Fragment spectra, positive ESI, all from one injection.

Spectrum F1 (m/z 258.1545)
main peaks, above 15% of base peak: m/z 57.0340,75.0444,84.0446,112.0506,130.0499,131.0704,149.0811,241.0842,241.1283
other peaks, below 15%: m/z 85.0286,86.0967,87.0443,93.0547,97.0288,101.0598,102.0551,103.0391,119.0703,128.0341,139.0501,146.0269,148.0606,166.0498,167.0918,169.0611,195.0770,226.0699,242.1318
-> Ion formula probably C9H24NO7+. Confidence 0.59. Observed at 23 s.
Annotated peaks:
57.0340 C3H5O+
75.0444 C3H7O2+
85.0286 C4H5O2+
87.0443 C4H7O2+
93.0547 C3H9O3+
97.0288 C5H5O2+
101.0598 C5H9O2+
103.0391 C4H7O3+
119.0703 C5H11O3+
131.0704 C6H11O3+
149.0811 C6H13O4+
167.0918 C6H15O5+
241.1283 C9H21O7+

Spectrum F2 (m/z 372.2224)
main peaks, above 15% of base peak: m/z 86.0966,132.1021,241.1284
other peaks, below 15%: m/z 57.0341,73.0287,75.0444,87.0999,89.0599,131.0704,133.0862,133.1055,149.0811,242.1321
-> Formula candidates: C15H34NO9+ (87% of fragment height). Assuming C15H34NO9+: fragments: 241.1284 C9H21O7+, 149.0811 C6H13O4+, 133.0862 C6H13O3+, 131.0704 C6H11O3+, 89.0599 C4H9O2+, 75.0444 C3H7O2+, 57.0341 C3H5O+. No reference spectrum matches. Observed at 23 s.

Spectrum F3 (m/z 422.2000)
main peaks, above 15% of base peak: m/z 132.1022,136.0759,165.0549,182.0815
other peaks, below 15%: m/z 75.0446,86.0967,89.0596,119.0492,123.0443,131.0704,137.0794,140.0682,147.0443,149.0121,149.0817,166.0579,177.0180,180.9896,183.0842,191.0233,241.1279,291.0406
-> Small ions: 136.0759 C8H10NO+, 132.1022 C6H14NO2+, 131.0704 C6H11O3+, 123.0443 C7H7O2+, 89.0596 C4H9O2+, 86.0967 C5H12N+. Possible markers: 136.0759 (tyrosine immonium). Formula: undetermined. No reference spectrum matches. Observed at 24 s.

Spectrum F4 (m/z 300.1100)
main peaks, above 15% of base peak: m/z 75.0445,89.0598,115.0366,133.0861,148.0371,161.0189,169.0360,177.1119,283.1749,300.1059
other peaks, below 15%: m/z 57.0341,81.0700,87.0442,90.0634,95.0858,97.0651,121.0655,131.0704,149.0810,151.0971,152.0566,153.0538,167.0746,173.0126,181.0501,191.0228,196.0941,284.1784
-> Small ions: 133.0861 C6H13O3+, 89.0598 C4H9O2+, 87.0442 C4H7O2+, 75.0445 C3H7O2+, 57.0341 C3H5O+. Possible markers: 133.0861 (polyethylene glycol unit), 89.0598 (polyethylene glycol unit). Formula: undetermined. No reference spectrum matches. Observed at 32 s.

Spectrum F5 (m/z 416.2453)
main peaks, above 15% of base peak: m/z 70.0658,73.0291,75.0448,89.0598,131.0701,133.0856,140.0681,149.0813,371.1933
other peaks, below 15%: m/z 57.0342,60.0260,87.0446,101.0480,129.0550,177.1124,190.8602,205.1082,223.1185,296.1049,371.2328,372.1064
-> Small ions: 129.0550 C6H9O3+, 89.0598 C4H9O2+, 87.0446 C4H7O2+, 75.0448 C3H7O2+, 73.0291 C3H5O2+, 70.0658 C4H8N+, 57.0342 C3H5O+. Possible markers: 89.0598 (polyethylene glycol unit), 70.0658 (proline immonium). Formula: undetermined. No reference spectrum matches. Observed at 37 s.

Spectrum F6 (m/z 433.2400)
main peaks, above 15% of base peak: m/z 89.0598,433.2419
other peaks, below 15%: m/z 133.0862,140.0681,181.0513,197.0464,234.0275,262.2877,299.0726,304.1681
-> Small ions: 133.0862 C6H13O3+, 89.0598 C4H9O2+. Possible markers: 133.0862 (polyethylene glycol unit), 89.0598 (polyethylene glycol unit). Formula: undetermined. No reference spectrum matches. Observed at 88 s.

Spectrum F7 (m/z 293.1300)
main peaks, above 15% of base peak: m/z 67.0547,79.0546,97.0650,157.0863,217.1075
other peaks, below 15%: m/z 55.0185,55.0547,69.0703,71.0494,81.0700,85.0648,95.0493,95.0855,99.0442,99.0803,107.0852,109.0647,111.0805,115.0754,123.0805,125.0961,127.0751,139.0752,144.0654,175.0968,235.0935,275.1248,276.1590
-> Small ions: 123.0805 C8H11O+, 115.0754 C6H11O2+, 111.0805 C7H11O+, 99.0442 C5H7O2+, 97.0650 C6H9O+, 95.0493 C6H7O+, 79.0546 C6H7+, 71.0494 C4H7O+, 69.0703 C5H9+, 67.0547 C5H7+. Formula: undetermined. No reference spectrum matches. Observed at 116 s.

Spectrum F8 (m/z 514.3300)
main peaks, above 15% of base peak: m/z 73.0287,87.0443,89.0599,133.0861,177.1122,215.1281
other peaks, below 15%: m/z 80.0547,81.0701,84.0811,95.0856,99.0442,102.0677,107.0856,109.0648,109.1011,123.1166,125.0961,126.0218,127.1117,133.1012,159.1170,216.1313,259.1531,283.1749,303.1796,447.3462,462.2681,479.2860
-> Formula candidates: C27H49NO6P+ (88% of fragment height). If right, neutral C27H48NO6P, [M+H]+. Assuming C27H49NO6P+: peaks explained: 159.1170 C12H15+, 133.1012 C10H13+, 127.1117 C8H15O+, 125.0961 C8H13O+, 123.1166 C9H15+, 109.1011 C8H13+, 109.0648 C7H9O+, 107.0856 C8H11+, 99.0442 C5H7O2+, 95.0856 C7H11+, 87.0443 C4H7O2+, 84.0811 C5H10N+, 81.0701 C6H9+, 73.0287 C3H5O2+. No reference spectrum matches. Observed at 163 s.

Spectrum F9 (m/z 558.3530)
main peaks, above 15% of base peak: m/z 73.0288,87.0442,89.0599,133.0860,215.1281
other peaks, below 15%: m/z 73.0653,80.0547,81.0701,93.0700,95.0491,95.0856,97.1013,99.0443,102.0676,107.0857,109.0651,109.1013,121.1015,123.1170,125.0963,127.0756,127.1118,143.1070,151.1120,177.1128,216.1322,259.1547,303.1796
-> Small ions: 151.1120 C10H15O+, 143.1070 C8H15O2+, 133.0860 C6H13O3+, 127.1118 C8H15O+, 127.0756 C7H11O2+, 125.0963 C8H13O+, 123.1170 C9H15+, 121.1015 C9H13+, 109.1013 C8H13+, 109.0651 C7H9O+, 107.0857 C8H11+, 99.0443 C5H7O2+, 97.1013 C7H13+, 95.0856 C7H11+, 95.0491 C6H7O+, 93.0700 C7H9+, 89.0599 C4H9O2+, 87.0442 C4H7O2+, 81.0701 C6H9+, 73.0653 C4H9O+, 73.0288 C3H5O2+. Possible markers: 133.0860 (polyethylene glycol unit), 89.0599 (polyethylene glycol unit). Formula: undetermined. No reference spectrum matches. Observed at 165 s.

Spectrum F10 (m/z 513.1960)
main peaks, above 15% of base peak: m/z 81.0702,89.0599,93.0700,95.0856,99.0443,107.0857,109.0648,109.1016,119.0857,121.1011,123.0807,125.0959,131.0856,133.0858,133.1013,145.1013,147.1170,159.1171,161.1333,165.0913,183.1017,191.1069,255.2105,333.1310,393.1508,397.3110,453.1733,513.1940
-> C22H34NaO12+; most likely C22H34O12 as [M+Na]+. No structure assigned. Another ion of the same compound would help confirm this. Confidence 0.86. Observed at 175 s.
Annotated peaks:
81.0702 C6H9+
89.0599 C4H9O2+
93.0700 C7H9+
95.0856 C7H11+
99.0443 C5H7O2+
107.0857 C8H11+
109.0648 C7H9O+
109.1016 C8H13+
119.0857 C9H11+
121.1011 C9H13+
123.0807 C8H11O+
125.0959 C8H13O+
131.0856 C10H11+
133.0858 C6H13O3+
133.1013 C10H13+
145.1013 C11H13+
147.1170 C11H15+
159.1171 C12H15+
161.1333 C12H17+
165.0913 C10H13O2+
183.1017 C10H15O3+
191.1069 C12H15O2+
255.2105 C19H27+
333.1310 C16H22NaO6+
393.1508 C18H26NaO8+
453.1733 C20H30NaO10+
513.1940 precursor

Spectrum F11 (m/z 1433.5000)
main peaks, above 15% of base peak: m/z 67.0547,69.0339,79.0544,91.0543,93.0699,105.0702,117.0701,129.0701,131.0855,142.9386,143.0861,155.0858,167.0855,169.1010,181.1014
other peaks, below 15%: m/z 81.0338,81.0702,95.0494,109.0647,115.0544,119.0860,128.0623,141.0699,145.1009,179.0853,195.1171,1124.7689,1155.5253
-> Small ions: 169.1010 C13H13+, 155.0858 C12H11+, 145.1009 C11H13+, 143.0861 C11H11+, 141.0699 C11H9+, 131.0855 C10H11+, 129.0701 C10H9+, 119.0860 C9H11+, 117.0701 C9H9+, 115.0544 C9H7+, 105.0702 C8H9+, 95.0494 C6H7O+, 93.0699 C7H9+, 91.0543 C7H7+, 81.0702 C6H9+, 81.0338 C5H5O+, 79.0544 C6H7+, 69.0339 C4H5O+, 67.0547 C5H7+. Possible markers: 91.0543 (benzyl or tropylium). Formula: undetermined. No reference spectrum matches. Observed at 219 s.

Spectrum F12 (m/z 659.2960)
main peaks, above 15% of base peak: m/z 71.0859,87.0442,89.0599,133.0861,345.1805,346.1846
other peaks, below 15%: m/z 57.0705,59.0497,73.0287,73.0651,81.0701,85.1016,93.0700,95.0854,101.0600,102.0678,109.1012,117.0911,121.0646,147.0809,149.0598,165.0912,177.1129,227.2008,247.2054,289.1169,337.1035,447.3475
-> Small ions: 133.0861 C6H13O3+, 101.0600 C5H9O2+, 89.0599 C4H9O2+, 87.0442 C4H7O2+, 85.1016 C6H13+, 73.0651 C4H9O+, 73.0287 C3H5O2+, 71.0859 C5H11+, 57.0705 C4H9+. Possible markers: 133.0861 (polyethylene glycol unit), 89.0599 (polyethylene glycol unit). Formula: undetermined. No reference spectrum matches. Observed at 247 s.

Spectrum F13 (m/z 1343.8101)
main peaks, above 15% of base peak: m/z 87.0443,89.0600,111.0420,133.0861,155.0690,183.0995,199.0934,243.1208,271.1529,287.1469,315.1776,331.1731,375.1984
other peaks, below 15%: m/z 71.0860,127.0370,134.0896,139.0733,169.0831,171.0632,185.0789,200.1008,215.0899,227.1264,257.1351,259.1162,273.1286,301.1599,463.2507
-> C68H120NaO24+; most likely C34H60O12 as [2M+Na]+. No structure assigned. Another ion of the same compound would help confirm this. Confidence 0.84. Observed at 258 s.
Annotated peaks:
71.0860 C5H11+
87.0443 C4H7O2+
89.0600 C4H9O2+
111.0420 C4H8NaO2+
127.0370 C4H8NaO3+
133.0861 C6H13O3+
139.0733 C6H12NaO2+
155.0690 C6H12NaO3+
169.0831 C7H14NaO3+
171.0632 C6H12NaO4+
183.0995 C8H16NaO3+
185.0789 C7H14NaO4+
199.0934 C8H16NaO4+
215.0899 C8H16NaO5+
227.1264 C10H20NaO4+
243.1208 C10H20NaO5+
257.1351 C11H22NaO5+
259.1162 C10H20NaO6+
273.1286 C20H17O+
287.1469 C12H24NaO6+
301.1599 C22H21O+
315.1776 C14H28NaO6+
331.1731 C14H28NaO7+
375.1984 C16H32NaO8+

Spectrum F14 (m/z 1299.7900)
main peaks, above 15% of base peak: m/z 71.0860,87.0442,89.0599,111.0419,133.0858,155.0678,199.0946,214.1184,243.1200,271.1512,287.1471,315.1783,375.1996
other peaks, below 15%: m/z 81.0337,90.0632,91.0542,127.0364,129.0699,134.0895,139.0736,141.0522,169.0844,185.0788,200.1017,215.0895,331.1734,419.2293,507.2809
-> Small ions: 129.0699 C10H9+, 91.0542 C7H7+, 89.0599 C4H9O2+, 87.0442 C4H7O2+, 81.0337 C5H5O+, 71.0860 C5H11+. Possible markers: 89.0599 (polyethylene glycol unit). Formula: undetermined. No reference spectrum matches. Observed at 259 s.

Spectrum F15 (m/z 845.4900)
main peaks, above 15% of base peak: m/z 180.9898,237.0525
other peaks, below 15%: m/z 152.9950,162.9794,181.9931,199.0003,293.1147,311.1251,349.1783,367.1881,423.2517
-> Ion formula probably C40H79O14P2+. Confidence 0.66. Observed at 284 s.
Chance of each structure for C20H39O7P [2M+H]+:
dibutyl 2-dibutoxyphosphorylbutanedioate, CCCCOC(=O)CC(C(=O)OCCCC)P(=O)(OCCCC)OCCCC: 0.30
other: 0.70
Annotated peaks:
152.9950 C3H6O5P+
162.9794 C4H4O5P+
180.9898 C4H6O6P+
199.0003 C4H8O7P+
237.0525 C8H14O6P+
293.1147 C12H22O6P+
311.1251 C12H24O7P+
367.1881 C16H32O7P+

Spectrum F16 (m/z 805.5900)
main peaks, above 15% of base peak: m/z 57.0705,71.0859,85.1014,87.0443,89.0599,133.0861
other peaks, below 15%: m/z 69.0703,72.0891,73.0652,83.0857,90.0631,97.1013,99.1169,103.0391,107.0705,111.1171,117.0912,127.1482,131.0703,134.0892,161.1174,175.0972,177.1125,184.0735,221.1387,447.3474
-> Small ions: 133.0861 C6H13O3+, 117.0912 C6H13O2+, 89.0599 C4H9O2+, 87.0443 C4H7O2+, 85.1014 C6H13+, 73.0652 C4H9O+, 71.0859 C5H11+, 57.0705 C4H9+. Possible markers: 133.0861 (polyethylene glycol unit), 89.0599 (polyethylene glycol unit). Formula: undetermined. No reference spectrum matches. Observed at 286 s.

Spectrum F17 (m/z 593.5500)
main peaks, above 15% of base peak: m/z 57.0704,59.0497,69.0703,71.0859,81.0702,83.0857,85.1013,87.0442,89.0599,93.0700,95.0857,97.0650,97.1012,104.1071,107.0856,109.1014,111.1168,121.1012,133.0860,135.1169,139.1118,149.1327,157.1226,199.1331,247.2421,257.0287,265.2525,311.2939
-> Ion formula probably C38H73O4+. Confidence 0.83. Observed at 324 s.
Annotated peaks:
57.0704 C4H9+
59.0497 C3H7O+
69.0703 C5H9+
71.0859 C5H11+
81.0702 C6H9+
83.0857 C6H11+
85.1013 C6H13+
87.0442 C4H7O2+
93.0700 C7H9+
95.0857 C7H11+
97.0650 C6H9O+
97.1012 C7H13+
107.0856 C8H11+
109.1014 C8H13+
111.1168 C8H15+
121.1012 C9H13+
135.1169 C10H15+
139.1118 C9H15O+
149.1327 C11H17+
157.1226 C9H17O2+
199.1331 C11H19O3+
247.2421 C18H31+
265.2525 C18H33O+
311.2939 C20H39O2+

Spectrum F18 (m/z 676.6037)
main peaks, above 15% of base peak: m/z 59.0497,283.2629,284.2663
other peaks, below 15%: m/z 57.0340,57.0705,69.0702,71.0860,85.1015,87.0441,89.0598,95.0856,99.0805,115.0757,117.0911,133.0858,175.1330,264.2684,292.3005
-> Formula candidates: C46H78NO2+ (84% of fragment height). If right, neutral C46H74O2, [M+NH4]+. Assuming C46H78NO2+: fragment formulas: 283.2629 C18H35O2+, 264.2684 C18H34N+, 117.0911 C6H13O2+, 115.0757 C6H11O2+, 87.0441 C4H7O2+, 71.0860 C5H11+, 59.0497 C3H7O+, 57.0705 C4H9+, 57.0340 C3H5O+. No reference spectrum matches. Observed at 356 s.

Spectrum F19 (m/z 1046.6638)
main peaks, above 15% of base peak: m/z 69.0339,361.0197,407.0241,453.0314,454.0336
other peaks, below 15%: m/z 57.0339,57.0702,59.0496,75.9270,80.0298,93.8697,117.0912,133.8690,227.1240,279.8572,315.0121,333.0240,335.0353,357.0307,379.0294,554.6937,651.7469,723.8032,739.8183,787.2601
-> Small ions: 117.0912 C6H13O2+, 69.0339 C4H5O+, 59.0496 C3H7O+, 57.0702 C4H9+, 57.0339 C3H5O+. Formula: undetermined. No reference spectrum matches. Observed at 375 s.

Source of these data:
Organism: Homo sapiens
Mass spectrometer: Q Exactive
This injection: material: feces; time: day 6; method: C18 reverse phase, positive ESI, Q Exactive; extract: ethanol-water (9:1)
Tags: SEED, untargeted metabolomics, fecal
